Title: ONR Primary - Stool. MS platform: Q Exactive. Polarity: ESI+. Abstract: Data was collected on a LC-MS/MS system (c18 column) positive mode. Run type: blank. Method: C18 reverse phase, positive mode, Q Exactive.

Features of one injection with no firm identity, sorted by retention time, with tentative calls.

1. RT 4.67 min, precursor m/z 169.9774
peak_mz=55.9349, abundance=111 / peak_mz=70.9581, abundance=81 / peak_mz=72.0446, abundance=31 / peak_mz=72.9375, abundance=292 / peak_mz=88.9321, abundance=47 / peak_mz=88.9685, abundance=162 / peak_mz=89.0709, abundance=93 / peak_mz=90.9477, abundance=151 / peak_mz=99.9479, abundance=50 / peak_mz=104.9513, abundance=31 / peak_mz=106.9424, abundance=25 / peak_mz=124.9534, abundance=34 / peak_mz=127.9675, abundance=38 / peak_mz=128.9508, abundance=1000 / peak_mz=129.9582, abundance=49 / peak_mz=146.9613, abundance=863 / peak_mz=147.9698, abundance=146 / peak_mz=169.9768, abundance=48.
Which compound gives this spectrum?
Reads as inorganic or metal-containing ion.

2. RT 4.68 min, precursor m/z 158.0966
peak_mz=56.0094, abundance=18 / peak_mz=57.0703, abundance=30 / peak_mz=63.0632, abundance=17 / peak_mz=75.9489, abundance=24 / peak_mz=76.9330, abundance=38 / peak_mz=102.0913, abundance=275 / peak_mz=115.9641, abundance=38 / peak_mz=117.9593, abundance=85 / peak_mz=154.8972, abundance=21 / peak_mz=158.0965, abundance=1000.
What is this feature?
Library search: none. No formula scored well.

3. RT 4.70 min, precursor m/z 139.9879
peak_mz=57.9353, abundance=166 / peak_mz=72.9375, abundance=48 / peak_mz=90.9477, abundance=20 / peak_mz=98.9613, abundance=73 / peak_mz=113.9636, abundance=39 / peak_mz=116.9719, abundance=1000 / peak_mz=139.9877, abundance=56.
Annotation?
Reads as inorganic or metal-containing ion.

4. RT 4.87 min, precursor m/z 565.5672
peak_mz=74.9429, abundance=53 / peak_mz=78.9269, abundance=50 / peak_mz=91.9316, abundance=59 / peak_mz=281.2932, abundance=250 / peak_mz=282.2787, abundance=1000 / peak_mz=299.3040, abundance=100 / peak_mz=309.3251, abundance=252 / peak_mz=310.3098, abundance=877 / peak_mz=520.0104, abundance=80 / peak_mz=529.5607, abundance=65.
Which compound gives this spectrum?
Tentatively N-[2-(hexadecanoylamino)ethyl]octadecanamide, CCCCCCCCCCCCCCCCCC(=O)NCCNC(=O)CCCCCCCCCCCCCCC or a related isomer (C36H72N2O2, [M+H]+).
Annotated peaks: 282.2787 = C18H36NO+; 309.3251 = C20H41N2+; 310.3098 = C20H40NO+
Possible structures for C36H72N2O2 [M+H]+ (probability): N-[2-(hexadecanoylamino)ethyl]octadecanamide, CCCCCCCCCCCCCCCCCC(=O)NCCNC(=O)CCCCCCCCCCCCCCC: 0.48; something else: 0.52

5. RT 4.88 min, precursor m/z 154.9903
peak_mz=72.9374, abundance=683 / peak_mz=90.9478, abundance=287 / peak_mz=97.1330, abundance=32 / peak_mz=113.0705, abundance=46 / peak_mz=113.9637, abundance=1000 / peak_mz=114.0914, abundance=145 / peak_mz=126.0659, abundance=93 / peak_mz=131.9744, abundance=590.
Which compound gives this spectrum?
Reads as inorganic or metal-containing ion.

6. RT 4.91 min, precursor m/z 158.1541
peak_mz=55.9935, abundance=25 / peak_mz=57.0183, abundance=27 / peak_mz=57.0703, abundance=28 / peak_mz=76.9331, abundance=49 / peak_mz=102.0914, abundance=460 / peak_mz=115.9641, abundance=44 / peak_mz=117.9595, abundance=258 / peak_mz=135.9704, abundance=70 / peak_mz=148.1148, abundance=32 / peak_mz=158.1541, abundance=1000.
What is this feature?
Likely formula C9H19NO ([M+H]+, ion C9H20NO+).
Annotated peaks: 57.0703 = C4H9+; 102.0914 = C5H12NO+ loss of C4H8; 158.1541 = C9H20NO+ precursor

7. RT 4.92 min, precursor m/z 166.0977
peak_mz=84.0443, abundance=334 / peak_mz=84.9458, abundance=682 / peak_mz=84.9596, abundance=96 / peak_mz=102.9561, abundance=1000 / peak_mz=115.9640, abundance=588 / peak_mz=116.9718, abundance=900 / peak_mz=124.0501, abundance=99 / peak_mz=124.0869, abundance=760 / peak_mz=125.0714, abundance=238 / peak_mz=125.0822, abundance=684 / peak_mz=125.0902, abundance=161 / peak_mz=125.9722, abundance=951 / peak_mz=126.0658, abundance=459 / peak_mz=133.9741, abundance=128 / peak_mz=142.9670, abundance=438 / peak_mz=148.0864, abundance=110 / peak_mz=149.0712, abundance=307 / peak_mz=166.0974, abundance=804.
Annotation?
Ion formula probably C8H12N3O+. This scan alone may not settle the call. Some main peaks are unassigned, so the spectrum may be mixed.

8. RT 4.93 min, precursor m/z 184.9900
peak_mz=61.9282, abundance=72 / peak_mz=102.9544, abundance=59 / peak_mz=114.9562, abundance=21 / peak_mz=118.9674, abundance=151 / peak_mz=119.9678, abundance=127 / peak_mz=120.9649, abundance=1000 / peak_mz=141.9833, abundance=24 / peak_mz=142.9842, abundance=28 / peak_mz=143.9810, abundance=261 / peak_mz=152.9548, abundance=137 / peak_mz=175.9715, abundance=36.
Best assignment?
Reads as inorganic or metal-containing ion.

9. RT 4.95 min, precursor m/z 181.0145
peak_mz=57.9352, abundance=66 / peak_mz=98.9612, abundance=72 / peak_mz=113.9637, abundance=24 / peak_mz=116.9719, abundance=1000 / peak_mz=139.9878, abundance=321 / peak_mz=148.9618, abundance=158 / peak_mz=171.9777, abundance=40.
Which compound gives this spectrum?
Reads as inorganic or metal-containing ion.

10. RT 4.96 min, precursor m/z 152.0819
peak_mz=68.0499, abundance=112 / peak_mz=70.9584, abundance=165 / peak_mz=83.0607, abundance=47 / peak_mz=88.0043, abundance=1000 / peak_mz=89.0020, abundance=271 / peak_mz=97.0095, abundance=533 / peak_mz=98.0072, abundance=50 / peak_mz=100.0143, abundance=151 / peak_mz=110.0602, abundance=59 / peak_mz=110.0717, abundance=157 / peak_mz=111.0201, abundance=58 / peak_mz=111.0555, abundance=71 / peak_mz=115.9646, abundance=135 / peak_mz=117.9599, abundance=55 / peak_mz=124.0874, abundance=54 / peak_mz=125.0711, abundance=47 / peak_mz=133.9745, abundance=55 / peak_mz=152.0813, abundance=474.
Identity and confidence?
Ion formula probably C7H10N3O+.

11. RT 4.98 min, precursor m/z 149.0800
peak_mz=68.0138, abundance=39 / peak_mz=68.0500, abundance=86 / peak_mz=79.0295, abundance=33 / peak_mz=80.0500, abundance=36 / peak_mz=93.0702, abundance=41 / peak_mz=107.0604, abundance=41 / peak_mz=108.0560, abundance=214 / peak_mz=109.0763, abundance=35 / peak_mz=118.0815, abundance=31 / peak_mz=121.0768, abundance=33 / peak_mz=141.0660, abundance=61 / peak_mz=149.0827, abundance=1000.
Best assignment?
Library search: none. No formula scored well.

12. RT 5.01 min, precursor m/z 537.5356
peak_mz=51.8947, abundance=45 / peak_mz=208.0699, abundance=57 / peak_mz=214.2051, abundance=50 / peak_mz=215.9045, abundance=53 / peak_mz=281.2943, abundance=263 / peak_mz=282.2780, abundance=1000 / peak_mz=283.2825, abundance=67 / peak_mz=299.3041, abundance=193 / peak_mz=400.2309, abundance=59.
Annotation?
Tentatively N-[2-(hexadecanoylamino)ethyl]hexadecanamide, CCCCCCCCCCCCCCCC(=O)NCCNC(=O)CCCCCCCCCCCCCCC or a related isomer (C34H68N2O2, [M+H]+).
Annotated peaks: 281.2943 = C18H37N2+; 282.2780 = C18H36NO+; 299.3041 = C18H39N2O+
Possible structures for C34H68N2O2 [M+H]+ (probability): N-[2-(hexadecanoylamino)ethyl]hexadecanamide, CCCCCCCCCCCCCCCC(=O)NCCNC(=O)CCCCCCCCCCCCCCC: 0.45; something else: 0.55

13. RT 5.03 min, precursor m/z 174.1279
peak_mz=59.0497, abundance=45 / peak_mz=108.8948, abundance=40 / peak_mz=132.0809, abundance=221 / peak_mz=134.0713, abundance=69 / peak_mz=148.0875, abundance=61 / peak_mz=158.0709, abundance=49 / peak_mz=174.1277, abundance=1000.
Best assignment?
Ion formula probably C12H16N+.

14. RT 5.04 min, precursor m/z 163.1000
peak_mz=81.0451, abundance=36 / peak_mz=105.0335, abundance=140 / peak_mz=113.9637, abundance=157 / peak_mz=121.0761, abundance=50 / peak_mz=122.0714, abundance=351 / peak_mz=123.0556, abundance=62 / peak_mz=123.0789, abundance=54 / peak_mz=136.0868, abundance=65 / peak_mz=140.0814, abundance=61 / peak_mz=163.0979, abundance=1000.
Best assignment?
Ion formula probably C8H11N4+.
Annotated peaks: 81.0451 = C4H5N2+ loss of C4H6N2; 121.0761 = C7H9N2+ loss of CH2N2; 122.0714 = C6H8N3+ loss of C2H3N; 123.0789 = C6H9N3+•; 136.0868 = C7H10N3+ loss of HCN; 163.0979 = C8H11N4+ precursor

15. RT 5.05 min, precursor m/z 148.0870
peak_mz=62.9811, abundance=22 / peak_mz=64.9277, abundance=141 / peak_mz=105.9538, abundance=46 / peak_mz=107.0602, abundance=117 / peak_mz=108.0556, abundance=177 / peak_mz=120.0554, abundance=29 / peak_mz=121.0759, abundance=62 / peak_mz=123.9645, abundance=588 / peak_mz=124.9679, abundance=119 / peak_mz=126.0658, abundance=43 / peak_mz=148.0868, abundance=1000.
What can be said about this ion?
Likely formula C8H9N3 ([M+H]+, ion C8H10N3+).

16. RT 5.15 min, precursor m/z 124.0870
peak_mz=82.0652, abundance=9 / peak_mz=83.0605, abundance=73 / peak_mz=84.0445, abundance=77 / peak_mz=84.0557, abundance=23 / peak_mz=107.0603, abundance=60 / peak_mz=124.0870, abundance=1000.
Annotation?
The ion is C6H10N3+.
Annotated peaks: 82.0652 = C5H8N+ loss of CH2N2; 83.0605 = C4H7N2+ loss of C2H3N; 84.0557 = C3H6N3+ loss of C3H4; 107.0603 = C6H7N2+ loss of NH3; 124.0870 = C6H10N3+ precursor

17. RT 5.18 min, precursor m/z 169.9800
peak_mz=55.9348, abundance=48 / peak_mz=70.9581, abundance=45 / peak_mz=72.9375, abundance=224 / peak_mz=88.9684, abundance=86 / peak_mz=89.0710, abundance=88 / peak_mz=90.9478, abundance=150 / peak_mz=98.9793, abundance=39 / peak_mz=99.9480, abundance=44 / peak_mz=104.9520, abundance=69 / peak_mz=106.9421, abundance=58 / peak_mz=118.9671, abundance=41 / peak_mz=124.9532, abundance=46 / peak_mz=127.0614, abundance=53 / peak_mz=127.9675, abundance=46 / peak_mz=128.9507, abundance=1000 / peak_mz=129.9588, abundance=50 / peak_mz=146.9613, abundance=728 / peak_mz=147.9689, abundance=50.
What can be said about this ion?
Reads as inorganic or metal-containing ion.

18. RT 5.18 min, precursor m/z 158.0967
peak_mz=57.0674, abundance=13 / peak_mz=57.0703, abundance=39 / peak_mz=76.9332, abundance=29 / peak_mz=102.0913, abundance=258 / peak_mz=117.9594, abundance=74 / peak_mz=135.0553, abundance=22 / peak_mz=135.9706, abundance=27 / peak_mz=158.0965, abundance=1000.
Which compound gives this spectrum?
Ion formula probably C11H12N+. This spectrum alone may not be enough to confirm it.

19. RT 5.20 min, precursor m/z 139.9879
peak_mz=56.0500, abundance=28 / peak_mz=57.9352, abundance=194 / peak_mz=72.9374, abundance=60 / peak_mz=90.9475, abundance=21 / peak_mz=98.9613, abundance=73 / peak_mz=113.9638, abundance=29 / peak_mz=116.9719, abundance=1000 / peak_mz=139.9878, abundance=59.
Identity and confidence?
Probably not a sample metabolite as such: nickel adduct ion, NiC4H6N2+.

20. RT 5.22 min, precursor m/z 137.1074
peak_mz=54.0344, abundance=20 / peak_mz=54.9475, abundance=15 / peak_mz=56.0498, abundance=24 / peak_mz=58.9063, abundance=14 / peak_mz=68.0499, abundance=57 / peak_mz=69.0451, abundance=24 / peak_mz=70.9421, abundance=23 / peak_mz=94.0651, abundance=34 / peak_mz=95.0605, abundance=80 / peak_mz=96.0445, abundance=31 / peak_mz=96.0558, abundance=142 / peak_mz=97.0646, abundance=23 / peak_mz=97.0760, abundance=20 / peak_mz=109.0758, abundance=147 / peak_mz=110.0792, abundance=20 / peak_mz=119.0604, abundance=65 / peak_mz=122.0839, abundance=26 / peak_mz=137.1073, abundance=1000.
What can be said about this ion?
Likely formula C8H12N2 ([M+H]+, ion C8H13N2+).
Annotated peaks: 54.0344 = C3H4N+ loss of C5H9N; 56.0498 = C3H6N+ loss of C5H7N; 68.0499 = C4H6N+ loss of C4H7N; 69.0451 = C3H5N2+ loss of C5H8; 94.0651 = C6H8N+ loss of C2H5N; 95.0605 = C5H7N2+ loss of C3H6; 97.0760 = C5H9N2+ loss of C3H4; 109.0758 = C6H9N2+ loss of C2H4; 122.0839 = C7H10N2+•; 137.1073 = C8H13N2+ precursor
Possible structures for C8H12N2 [M+H]+ (probability): 2-ethyl-3,5-dimethylpyrazine, CCc1ncc(C)nc1C: 0.06; 2-Isopropyl-5-methylpyrazine, Cc1cnc(C(C)C)cn1: 0.06; 2,3,5,6-Tetramethylpyrazine, Cc1nc(C)c(C)nc1C: 0.06; something else: 0.82

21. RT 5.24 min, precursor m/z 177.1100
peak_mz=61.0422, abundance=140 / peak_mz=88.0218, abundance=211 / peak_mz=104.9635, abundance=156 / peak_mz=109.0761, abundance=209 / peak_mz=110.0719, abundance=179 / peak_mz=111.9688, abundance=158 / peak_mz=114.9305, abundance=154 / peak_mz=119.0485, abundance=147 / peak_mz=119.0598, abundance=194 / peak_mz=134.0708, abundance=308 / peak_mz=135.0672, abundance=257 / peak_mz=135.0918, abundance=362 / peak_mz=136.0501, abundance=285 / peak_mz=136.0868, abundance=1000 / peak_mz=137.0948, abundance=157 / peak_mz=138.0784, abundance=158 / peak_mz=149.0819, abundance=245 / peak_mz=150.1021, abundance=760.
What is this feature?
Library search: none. No formula scored well.

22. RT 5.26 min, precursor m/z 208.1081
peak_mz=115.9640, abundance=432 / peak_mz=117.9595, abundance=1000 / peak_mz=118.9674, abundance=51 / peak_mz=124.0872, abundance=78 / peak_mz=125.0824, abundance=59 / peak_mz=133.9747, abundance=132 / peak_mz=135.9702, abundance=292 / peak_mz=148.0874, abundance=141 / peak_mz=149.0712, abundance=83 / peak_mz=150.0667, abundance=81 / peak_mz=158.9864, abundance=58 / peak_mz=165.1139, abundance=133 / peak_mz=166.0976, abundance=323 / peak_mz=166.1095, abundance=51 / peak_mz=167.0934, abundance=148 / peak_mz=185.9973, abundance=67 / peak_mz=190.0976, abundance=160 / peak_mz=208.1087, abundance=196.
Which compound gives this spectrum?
The ion is C10H14N3O2+. Another ion of the same compound would help confirm this. Some main peaks are unassigned, so the spectrum may be mixed.

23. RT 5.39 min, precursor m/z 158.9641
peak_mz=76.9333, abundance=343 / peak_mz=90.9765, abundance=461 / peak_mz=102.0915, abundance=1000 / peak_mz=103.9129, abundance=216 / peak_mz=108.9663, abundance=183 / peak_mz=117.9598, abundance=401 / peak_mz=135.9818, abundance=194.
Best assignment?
Reads as inorganic or metal-containing ion.

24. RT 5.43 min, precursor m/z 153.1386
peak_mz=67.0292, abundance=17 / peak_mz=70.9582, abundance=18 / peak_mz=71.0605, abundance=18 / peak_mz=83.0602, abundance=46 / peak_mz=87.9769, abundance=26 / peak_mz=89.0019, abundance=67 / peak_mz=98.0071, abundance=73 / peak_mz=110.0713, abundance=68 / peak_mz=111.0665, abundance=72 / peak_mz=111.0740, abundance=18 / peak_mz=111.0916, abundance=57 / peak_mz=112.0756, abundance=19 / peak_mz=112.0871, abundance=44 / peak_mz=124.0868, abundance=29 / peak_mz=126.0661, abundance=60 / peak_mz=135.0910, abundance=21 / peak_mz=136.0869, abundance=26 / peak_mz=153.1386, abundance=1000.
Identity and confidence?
The ion is C9H17N2+. This scan alone may not settle the call.

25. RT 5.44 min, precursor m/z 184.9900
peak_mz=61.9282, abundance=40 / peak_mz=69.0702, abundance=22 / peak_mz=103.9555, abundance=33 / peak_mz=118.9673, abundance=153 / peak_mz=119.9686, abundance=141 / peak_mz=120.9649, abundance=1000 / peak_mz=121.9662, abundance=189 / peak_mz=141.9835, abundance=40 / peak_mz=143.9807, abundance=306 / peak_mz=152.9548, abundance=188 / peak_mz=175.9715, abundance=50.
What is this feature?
Reads as inorganic or metal-containing ion.
